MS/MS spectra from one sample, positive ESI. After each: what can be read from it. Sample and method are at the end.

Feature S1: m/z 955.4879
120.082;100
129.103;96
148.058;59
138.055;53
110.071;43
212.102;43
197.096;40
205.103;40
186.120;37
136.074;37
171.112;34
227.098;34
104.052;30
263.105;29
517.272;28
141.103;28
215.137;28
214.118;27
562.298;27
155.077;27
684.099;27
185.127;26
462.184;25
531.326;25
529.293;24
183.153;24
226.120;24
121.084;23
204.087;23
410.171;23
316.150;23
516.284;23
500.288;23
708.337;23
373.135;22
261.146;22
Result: Small ions: 141.103 C7H13N2O+. No formula scored well. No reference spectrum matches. Observed at 5.9 min.

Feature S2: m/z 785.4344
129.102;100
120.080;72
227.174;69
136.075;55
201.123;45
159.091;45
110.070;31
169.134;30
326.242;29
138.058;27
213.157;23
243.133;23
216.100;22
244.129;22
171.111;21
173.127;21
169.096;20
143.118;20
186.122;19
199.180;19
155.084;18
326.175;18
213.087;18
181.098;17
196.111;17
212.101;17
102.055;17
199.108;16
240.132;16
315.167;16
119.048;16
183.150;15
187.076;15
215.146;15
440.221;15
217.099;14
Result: Small ions: 143.118 C7H15N2O+, 102.055 C4H8NO2+. No formula scored well. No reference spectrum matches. Observed at 5.9 min.

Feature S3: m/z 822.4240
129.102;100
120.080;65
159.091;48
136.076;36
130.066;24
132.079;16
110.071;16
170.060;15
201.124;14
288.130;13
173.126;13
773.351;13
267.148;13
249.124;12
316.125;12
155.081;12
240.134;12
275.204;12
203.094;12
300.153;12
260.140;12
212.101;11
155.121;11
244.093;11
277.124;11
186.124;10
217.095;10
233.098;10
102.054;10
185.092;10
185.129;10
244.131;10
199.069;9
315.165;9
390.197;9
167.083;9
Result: Small ions: 130.066 C9H8N+, 102.054 C4H8NO2+. No formula scored well. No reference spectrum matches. Observed at 6.0 min.

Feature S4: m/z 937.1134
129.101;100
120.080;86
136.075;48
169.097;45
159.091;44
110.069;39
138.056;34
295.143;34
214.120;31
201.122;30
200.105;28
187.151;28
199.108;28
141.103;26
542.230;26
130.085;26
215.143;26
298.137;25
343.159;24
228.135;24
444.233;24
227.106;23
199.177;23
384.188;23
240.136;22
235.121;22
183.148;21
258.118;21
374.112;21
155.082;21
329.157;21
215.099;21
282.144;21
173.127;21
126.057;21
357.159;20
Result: Small ions: 141.103 C7H13N2O+. No formula scored well. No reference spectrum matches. Observed at 6.0 min.

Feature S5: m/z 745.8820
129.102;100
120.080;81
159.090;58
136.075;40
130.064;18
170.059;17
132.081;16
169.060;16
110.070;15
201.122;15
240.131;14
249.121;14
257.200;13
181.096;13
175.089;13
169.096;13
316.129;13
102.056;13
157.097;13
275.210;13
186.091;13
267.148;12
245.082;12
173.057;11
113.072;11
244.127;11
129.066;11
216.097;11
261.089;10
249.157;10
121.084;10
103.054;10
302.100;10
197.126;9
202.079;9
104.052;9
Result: Small ions: 132.081 C9H10N+, 113.072 C5H9N2O+, 103.054 C8H7+, 102.056 C4H8NO2+. No formula scored well. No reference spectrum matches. Observed at 6.0 min.

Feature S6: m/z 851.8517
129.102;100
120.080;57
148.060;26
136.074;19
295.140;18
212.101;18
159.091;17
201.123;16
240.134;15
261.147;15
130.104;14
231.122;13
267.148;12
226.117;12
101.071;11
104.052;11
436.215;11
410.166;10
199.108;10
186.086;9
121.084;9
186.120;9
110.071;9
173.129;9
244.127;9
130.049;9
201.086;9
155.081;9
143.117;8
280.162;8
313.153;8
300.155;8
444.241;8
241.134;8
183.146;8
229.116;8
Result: Small ions: 101.071 C4H9N2O+. No formula scored well. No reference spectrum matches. Observed at 6.0 min.

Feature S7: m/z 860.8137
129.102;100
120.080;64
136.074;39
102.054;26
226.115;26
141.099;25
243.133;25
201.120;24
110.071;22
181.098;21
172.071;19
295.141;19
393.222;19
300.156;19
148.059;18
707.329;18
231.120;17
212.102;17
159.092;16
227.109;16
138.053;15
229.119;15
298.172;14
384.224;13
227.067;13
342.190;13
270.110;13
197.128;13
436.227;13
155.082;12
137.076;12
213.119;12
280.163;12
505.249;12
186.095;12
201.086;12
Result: Small ions: 102.054 C4H8NO2+. No formula scored well. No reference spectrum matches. Observed at 6.1 min.

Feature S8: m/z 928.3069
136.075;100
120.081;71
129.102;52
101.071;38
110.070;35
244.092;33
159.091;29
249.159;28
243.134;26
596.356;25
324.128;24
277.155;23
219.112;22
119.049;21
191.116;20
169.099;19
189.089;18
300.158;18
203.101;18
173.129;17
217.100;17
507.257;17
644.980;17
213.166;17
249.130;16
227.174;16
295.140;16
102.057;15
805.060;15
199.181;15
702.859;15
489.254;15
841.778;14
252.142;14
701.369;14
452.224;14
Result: Small ions: 101.071 C4H9N2O+. No formula scored well. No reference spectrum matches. Observed at 6.2 min.

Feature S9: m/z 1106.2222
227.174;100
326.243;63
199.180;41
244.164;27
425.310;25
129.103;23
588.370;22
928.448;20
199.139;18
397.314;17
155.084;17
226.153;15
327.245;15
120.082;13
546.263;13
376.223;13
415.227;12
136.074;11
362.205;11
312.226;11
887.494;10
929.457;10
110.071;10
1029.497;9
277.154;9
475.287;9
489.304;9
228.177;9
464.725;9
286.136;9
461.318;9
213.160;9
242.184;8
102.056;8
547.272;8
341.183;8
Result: No formula scored well. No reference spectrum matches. Observed at 6.2 min.

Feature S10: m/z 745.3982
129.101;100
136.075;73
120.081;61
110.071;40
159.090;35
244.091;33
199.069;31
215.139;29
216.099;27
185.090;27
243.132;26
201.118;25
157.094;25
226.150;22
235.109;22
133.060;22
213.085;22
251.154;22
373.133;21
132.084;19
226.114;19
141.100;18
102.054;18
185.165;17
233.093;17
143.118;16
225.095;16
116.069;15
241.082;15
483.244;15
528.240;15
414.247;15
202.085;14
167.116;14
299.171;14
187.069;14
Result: Small ions: 116.069 C5H10NO2+, 102.054 C4H8NO2+. No formula scored well. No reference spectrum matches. Observed at 6.3 min.

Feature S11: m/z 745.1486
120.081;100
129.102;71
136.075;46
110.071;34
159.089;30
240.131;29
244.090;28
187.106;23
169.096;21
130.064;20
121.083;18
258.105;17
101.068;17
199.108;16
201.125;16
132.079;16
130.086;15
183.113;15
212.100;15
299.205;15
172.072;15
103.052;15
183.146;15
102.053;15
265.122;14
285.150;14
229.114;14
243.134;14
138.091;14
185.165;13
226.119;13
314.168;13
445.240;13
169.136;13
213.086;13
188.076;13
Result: No formula scored well. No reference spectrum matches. Observed at 6.3 min.

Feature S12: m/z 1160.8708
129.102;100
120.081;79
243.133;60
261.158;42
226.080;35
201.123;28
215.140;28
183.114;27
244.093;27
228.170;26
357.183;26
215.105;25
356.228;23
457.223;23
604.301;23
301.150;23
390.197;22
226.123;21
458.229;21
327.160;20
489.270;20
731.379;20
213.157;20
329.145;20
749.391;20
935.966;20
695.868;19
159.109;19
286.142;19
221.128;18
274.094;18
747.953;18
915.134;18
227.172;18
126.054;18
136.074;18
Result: No formula scored well. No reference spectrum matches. Observed at 6.4 min.

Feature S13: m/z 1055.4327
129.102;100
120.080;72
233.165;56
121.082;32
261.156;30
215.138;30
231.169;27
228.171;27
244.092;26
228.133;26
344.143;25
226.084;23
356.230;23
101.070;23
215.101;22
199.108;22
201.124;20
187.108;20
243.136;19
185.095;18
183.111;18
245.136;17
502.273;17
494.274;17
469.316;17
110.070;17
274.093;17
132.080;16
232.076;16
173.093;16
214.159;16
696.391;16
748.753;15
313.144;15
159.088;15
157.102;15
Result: Small ions: 157.102 C12H13+, 101.070 C4H9N2O+. No formula scored well. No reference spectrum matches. Observed at 6.4 min.

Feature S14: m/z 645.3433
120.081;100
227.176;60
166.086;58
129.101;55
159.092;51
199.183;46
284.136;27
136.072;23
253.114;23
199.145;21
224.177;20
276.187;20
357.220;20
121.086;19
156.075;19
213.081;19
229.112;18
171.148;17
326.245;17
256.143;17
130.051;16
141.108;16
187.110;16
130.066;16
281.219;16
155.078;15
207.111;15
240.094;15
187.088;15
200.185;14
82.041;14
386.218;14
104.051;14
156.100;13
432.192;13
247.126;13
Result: Small ions: 130.066 C9H8N+. No formula scored well. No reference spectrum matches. Observed at 6.4 min.

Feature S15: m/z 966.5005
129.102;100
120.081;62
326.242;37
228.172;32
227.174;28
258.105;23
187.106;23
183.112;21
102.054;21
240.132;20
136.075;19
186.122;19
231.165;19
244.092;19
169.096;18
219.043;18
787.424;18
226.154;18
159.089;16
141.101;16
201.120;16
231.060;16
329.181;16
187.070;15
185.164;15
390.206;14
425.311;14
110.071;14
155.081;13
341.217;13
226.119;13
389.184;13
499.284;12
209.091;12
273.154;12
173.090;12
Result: Small ions: 102.054 C4H8NO2+. No formula scored well. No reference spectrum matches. Observed at 6.4 min.

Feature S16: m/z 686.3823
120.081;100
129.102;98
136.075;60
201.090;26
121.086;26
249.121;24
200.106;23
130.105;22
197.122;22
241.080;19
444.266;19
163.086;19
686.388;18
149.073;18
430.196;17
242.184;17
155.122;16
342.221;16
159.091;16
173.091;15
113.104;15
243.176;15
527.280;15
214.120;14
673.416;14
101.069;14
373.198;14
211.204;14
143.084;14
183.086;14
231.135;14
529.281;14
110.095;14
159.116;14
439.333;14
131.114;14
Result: Small ions: 159.116 C12H15+. No formula scored well. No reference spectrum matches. Observed at 6.4 min.

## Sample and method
Sample origin: Homo sapiens
Instrument: maXis
This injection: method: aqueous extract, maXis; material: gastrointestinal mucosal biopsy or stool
Dataset: Human dataset
Keywords: Human, Gastrointestinal tract
